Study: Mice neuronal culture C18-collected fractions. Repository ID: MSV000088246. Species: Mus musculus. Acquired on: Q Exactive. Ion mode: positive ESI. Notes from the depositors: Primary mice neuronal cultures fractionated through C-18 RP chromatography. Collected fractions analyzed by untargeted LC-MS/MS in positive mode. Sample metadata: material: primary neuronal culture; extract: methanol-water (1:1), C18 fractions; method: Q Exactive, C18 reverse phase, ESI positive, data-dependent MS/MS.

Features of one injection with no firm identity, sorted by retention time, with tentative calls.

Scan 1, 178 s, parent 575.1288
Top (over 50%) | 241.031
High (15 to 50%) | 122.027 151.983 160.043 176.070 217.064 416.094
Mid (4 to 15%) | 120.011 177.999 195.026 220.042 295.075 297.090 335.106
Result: [M+H]+ of C22H30N4O8S3; probably CC1(C)SC(C(NC(=O)Cc2ccccc2)C(=O)NC(CSSCC(N)C(=O)O)C(=O)O)NC1C(=O)O or a near isomer.
Peaks: 120.011: C3H6NO2S+; 122.027: C3H8NO2S+; 416.094: C16H22N3O6S2+
Chance of each structure for C22H30N4O8S3 [M+H]+: CC1(C)SC(C(NC(=O)Cc2ccccc2)C(=O)NC(CSSCC(N)C(=O)O)C(=O)O)NC1C(=O)O 0.73; none of these 0.27

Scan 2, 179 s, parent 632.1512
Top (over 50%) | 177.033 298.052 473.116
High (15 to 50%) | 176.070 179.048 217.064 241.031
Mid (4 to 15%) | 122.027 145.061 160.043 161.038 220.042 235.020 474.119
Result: Low-mass fragments fit 145.061 C5H9N2O3+. No formula scored well. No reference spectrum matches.

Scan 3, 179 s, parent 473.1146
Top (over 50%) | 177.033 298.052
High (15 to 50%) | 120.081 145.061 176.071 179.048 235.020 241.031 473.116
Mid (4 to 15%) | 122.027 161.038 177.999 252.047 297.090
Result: Low-mass fragments fit 145.061 C5H9N2O3+, 120.081 C8H10N+. Often a marker: 120.081 (phenylalanine immonium); isomers are possible. No formula scored well. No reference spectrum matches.

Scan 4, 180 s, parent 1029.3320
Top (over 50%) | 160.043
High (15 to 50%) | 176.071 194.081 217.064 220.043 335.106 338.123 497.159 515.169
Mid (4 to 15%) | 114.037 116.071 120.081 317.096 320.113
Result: C44H61N4O20S2+; most likely C22H30N2O10S as [2M+H]+. No structure assigned. Another ion of the same compound would help confirm this.
Peaks: 114.037: C5H8NS+; 116.071: C5H10NO2+; 120.081: C8H10N+; 194.081: C10H12NO3+

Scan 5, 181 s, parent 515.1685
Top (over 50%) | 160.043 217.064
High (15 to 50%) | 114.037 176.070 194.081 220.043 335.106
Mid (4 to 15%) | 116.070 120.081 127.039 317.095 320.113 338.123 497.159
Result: C22H31N2O10S+; most likely C22H30N2O10S as [M+H]+. No structure assigned. Another ion of the same compound would help confirm this.
Peaks: 114.037: C5H8NS+; 116.070: C5H10NO2+; 120.081: C8H10N+; 127.039: C6H7O3+; 194.081: C10H12NO3+; 317.095: C16H17N2O3S+; 320.113: C16H18NO6+; 335.106: C16H19N2O4S+; 338.123: C16H20NO7+; 497.159: C22H29N2O9S+ (loss of H2O)

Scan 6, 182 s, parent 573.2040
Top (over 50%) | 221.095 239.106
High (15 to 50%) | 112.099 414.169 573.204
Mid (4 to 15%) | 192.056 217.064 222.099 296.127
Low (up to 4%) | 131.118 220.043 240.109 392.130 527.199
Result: C24H37N4O8S2+; most likely C24H36N4O8S2 as [M+H]+. No structure assigned.
Peaks: 414.169: C18H28N3O6S+; 573.204: precursor
Chance of each structure for C24H36N4O8S2 [M+H]+: CC1(C)SC(C(NC(=O)Cc2ccccc2)C(=O)OCCN2CCN(CCS(=O)(=O)O)CC2)NC1C(=O)O (in silico) 0.13; none of these 0.87

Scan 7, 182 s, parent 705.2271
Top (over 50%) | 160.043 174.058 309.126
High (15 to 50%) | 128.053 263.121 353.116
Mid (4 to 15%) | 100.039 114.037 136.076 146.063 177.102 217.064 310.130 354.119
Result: Best ion formula, uncertain: C32H41N4O10S2+.
Peaks: 100.039: C4H6NO2+; 114.037: C5H8NS+; 128.053: C6H10NS+; 136.076: C8H10NO+; 146.063: C6H12NOS+; 174.058: C7H12NO2S+; 177.102: C10H13N2O+; 263.121: C14H19N2OS+
Chance of each structure for C16H20N2O5S [2M+H]+: Benzylpenicilloic acid, CC1(C)SC(C(NC(=O)Cc2ccccc2)C(=O)O)NC1C(=O)O 0.30; none of these 0.70

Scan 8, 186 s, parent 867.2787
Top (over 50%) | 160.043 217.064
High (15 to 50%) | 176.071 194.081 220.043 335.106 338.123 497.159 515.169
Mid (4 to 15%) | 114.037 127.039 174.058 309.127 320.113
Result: Low-mass fragments fit 127.039 C6H7O3+. No formula scored well. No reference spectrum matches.
